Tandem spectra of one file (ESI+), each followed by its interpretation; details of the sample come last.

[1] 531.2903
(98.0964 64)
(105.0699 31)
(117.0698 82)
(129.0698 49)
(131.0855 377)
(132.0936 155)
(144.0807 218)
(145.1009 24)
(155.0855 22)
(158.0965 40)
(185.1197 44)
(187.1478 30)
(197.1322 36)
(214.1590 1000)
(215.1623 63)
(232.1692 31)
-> Candidate ion formulas, none certain: C25H43N2O10+ (95% of fragment height). If C25H43N2O10+: peaks explained: 214.1590 C15H20N+, 144.0807 C10H10N+, 131.0855 C10H11+, 129.0698 C10H9+, 117.0698 C9H9+, 98.0964 C6H12N+. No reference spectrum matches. It comes off at 323 s.

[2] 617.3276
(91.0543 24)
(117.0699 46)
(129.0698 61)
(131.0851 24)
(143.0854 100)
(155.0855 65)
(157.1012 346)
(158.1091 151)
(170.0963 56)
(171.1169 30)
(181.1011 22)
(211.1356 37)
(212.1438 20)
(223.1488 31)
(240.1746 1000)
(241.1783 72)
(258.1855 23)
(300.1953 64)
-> By mass alone: 170.0963 C12H12N+, 157.1012 C12H13+, 155.0855 C12H11+, 143.0854 C11H11+, 129.0698 C10H9+. Candidate ion formulas, none certain: C29H49N2O12+ (95% of fragment height). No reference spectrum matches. It comes off at 336 s.

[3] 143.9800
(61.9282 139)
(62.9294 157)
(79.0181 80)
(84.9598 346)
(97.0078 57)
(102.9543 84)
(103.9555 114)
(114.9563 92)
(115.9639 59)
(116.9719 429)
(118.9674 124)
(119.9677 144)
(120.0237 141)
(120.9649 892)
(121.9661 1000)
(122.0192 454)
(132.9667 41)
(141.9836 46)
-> Likely inorganic or metal-containing ion. Confidence 0.80. It comes off at 331 s.

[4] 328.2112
(84.0445 85) C4H6NO+
(114.0549 172) C5H8NO2+
(138.0552 45) C7H8NO2+ (C10H22O3 lost)
(156.0655 909) C7H10NO3+ (C10H20O2 lost)
(180.0654 88) C9H10NO3+ (C8H20O2 lost)
(200.1283 119) C10H18NO3+ (C7H12O2 lost)
(212.1282 1000) C11H18NO3+ (C6H12O2 lost)
(213.1319 50)
(254.1386 868) C13H20NO4+ (C4H10O lost)
(255.1423 65)
(328.2144 49) precursor
-> Tentative composition C17H30NO5+. Confidence 0.60. It comes off at 324 s.

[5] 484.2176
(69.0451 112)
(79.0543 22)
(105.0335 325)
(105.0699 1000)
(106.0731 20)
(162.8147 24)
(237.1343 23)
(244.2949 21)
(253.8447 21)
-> By mass alone: 105.0699 C8H9+, 69.0451 C3H5N2+. Formula: undetermined. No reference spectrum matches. It comes off at 332 s.

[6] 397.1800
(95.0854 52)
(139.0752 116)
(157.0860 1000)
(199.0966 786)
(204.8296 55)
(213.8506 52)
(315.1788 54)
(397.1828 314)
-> By mass alone: 157.0860 C8H13O3+, 95.0854 C7H11+. Candidate ion formulas, none certain: C15H29N2O10+ (78% of fragment height). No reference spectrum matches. It comes off at 325 s.

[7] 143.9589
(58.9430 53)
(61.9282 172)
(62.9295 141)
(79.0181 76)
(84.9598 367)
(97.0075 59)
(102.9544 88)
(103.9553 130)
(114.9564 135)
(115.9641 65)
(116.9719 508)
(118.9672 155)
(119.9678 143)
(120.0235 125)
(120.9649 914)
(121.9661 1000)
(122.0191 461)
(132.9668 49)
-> Likely inorganic or metal-containing ion. Confidence 0.80. It comes off at 327 s.

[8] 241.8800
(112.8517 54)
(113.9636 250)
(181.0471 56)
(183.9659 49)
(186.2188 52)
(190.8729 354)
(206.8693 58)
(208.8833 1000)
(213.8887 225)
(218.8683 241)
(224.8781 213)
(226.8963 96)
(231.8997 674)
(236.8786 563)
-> Likely inorganic or metal-containing ion. Confidence 0.80. It comes off at 327 s.

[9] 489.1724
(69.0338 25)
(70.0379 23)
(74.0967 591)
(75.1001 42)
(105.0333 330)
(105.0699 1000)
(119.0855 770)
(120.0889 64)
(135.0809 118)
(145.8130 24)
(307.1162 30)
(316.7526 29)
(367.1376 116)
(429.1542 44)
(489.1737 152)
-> By mass alone: 135.0809 C9H11O+, 119.0855 C9H11+, 105.0699 C8H9+, 74.0967 C4H12N+. Formula: undetermined. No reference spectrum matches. It comes off at 332 s.

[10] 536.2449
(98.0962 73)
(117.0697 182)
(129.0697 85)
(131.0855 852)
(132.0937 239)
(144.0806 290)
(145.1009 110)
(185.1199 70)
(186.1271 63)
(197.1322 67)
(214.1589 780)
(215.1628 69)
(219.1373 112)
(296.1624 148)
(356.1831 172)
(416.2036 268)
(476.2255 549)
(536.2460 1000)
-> Precursor loses C2H4O2 to 476.2255, C6H12O6 to 356.1831. By mass alone: 145.1009 C11H13+, 144.0806 C10H10N+, 131.0855 C10H11+, 129.0697 C10H9+, 117.0697 C9H9+, 98.0962 C6H12N+. Candidate ion formulas, none certain: C22H38N3O12+ (100% of fragment height). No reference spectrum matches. It comes off at 323 s.

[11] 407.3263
(84.0809 777) C5H10N+
(105.0333 415) C7H5O+
(105.0700 1000) C8H9+
(106.0734 69)
(129.1023 507) C6H13N2O+
(130.0860 288) C6H12NO2+
(147.1127 104) C6H15N2O2+
(250.2550 63)
(256.7739 57)
(262.1904 87)
(323.7628 62)
(407.3268 375) precursor
-> Tentatively the lipid FA 18:3 amide of lysine (C24H42N2O3, [M+H]+). Confidence 0.67. It comes off at 330 s.

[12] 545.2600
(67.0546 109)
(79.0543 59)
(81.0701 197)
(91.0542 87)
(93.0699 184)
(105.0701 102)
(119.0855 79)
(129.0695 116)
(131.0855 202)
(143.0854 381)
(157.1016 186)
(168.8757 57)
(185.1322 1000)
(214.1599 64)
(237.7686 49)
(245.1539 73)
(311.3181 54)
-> Candidate ion formulas, none certain: C26H41O12+ (85% of fragment height); C27H37N4O8+ (89% of fragment height). If C26H41O12+: peaks explained: 245.1539 C16H21O2+, 185.1322 C14H17+, 157.1016 C12H13+, 143.0854 C11H11+, 131.0855 C10H11+, 129.0695 C10H9+, 119.0855 C9H11+, 105.0701 C8H9+, 93.0699 C7H9+, 91.0542 C7H7+, 81.0701 C6H9+, 79.0543 C6H7+, 67.0546 C5H7+. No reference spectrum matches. It comes off at 323 s.

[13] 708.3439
(81.0700 238) C6H9+
(86.0965 120)
(91.0542 160) C7H7+
(93.0699 190) C7H9+
(105.0698 213) C8H9+
(129.0698 133) C10H9+
(131.0856 176) C10H11+
(141.0701 123) C11H9+
(143.0858 195) C11H11+
(155.0855 197) C12H11+
(157.1008 138) C12H13+
(169.1010 286) C13H13+
(183.1166 237) C14H15+
(197.1322 133) C15H17+
(211.1481 1000) C16H19+
(225.1277 123) C16H17O+
(271.1692 740) C18H23O2+
(331.1912 169) C20H27O4+
-> Ion C32H54NO16+, likely [M+NH4]+ of C32H50O16; structure open. Confidence 0.84. It comes off at 335 s.

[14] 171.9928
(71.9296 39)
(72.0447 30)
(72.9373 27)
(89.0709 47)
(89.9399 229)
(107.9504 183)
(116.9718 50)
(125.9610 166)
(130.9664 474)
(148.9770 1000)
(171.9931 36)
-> Likely inorganic or metal-containing ion. Confidence 0.80. It comes off at 328 s.

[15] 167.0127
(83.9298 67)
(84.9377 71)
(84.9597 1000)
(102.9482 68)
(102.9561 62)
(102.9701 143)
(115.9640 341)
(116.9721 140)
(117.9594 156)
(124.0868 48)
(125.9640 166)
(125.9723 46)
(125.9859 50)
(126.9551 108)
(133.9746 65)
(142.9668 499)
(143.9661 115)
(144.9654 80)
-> Likely inorganic or metal-containing ion. Confidence 0.80. It comes off at 327 s.

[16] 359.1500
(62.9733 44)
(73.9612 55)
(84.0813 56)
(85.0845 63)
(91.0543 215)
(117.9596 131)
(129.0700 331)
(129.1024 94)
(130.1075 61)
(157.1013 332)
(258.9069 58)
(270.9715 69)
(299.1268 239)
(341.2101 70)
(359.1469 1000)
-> By mass alone: 157.1013 C12H13+, 129.1024 C6H13N2O+, 129.0700 C10H9+, 91.0543 C7H7+, 84.0813 C5H10N+. Possible markers: 91.0543 (benzyl or tropylium), 84.0813 (lysine or pipecolate immonium). Formula: undetermined. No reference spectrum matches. It comes off at 322 s.

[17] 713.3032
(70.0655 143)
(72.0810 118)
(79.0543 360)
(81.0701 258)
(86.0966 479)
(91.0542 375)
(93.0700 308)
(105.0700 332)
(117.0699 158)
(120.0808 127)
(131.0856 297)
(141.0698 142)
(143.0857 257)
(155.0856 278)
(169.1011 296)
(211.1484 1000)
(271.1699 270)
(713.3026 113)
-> By mass alone: 169.1011 C13H13+, 155.0856 C12H11+, 143.0857 C11H11+, 141.0698 C11H9+, 131.0856 C10H11+, 120.0808 C8H10N+, 117.0699 C9H9+, 105.0700 C8H9+, 93.0700 C7H9+, 91.0542 C7H7+, 86.0966 C5H12N+, 81.0701 C6H9+, 79.0543 C6H7+, 72.0810 C4H10N+, 70.0655 C4H8N+. Possible markers: 91.0542 (benzyl or tropylium), 86.0966 (leucine or isoleucine immonium). Formula: undetermined. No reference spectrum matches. It comes off at 333 s.

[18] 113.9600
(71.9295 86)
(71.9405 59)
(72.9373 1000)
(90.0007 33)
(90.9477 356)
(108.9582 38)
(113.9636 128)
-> Likely inorganic or metal-containing ion. Confidence 0.80. It comes off at 328 s.

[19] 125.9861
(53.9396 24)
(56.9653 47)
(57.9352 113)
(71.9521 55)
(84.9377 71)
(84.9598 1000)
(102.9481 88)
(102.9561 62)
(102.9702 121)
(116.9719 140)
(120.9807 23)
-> Likely inorganic or metal-containing ion. Confidence 0.80. It comes off at 325 s.

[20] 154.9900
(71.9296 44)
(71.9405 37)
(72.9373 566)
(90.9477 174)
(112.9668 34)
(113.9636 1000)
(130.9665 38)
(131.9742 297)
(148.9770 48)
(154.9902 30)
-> Likely inorganic or metal-containing ion. Confidence 0.80. It comes off at 334 s.

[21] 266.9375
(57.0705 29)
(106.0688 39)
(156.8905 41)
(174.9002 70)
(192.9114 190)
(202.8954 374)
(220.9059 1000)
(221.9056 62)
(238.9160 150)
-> Likely inorganic or metal-containing ion. Confidence 0.80. It comes off at 327 s.

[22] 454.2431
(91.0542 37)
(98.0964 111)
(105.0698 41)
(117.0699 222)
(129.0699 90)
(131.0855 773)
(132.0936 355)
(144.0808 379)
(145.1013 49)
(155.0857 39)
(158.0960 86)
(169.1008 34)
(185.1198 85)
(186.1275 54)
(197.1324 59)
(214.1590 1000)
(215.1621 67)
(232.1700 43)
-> Candidate ion formulas, none certain: C23H36NO8+ (96% of fragment height). If C23H36NO8+: fragments: 232.1700 C15H22NO+, 214.1590 C15H20N+, 197.1324 C15H17+, 186.1275 C13H16N+, 158.0960 C11H12N+, 145.1013 C11H13+, 131.0855 C10H11+, 129.0699 C10H9+, 117.0699 C9H9+, 105.0698 C8H9+. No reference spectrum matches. It comes off at 324 s.

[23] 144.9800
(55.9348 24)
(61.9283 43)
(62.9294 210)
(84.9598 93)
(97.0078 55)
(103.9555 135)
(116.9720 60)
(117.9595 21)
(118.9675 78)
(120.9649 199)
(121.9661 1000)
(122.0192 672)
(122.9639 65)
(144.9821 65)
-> Likely inorganic or metal-containing ion. Confidence 0.80. It comes off at 325 s.

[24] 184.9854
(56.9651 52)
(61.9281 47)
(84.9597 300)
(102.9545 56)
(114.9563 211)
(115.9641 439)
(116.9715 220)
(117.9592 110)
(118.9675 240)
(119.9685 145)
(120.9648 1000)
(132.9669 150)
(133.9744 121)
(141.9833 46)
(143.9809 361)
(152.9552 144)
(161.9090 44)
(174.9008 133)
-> Likely inorganic or metal-containing ion. Confidence 0.80. It comes off at 326 s.

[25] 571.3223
(95.0854 127) C7H11+
(109.0648 236) C7H9O+
(123.0803 440) C8H11O+
(131.0854 148) C10H11+
(139.0753 772) C8H11O2+
(147.0805 106) C10H11O+
(151.0751 133) C9H11O2+
(171.1169 125) C13H15+
(214.1590 396) C15H20N+
(230.1907 198) C16H24N+
(254.1900 319) C18H24N+
(272.2008 1000) C18H26NO+
(296.1984 178) C17H28O4+•
(314.2102 225) C20H28NO2+
(332.2211 520) C20H30NO3+
(374.2333 158) C22H32NO4+ (C6H15NO6 lost)
(392.2435 119) C22H34NO5+ (C6H13NO5 lost)
(494.2742 57) C26H40NO8+ (C2H7NO2 lost)
-> Tentative composition C28H47N2O10+. Confidence 0.60. It comes off at 329 s.

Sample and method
Organism or sample type: Mus musculus
MS platform: Q Exactive
Preparation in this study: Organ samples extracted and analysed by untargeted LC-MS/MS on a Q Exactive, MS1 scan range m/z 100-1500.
Material: spleen
Sex: female
Study: ABX 3D Mouse Plates 22-28
Keywords: 3DMouse
MassIVE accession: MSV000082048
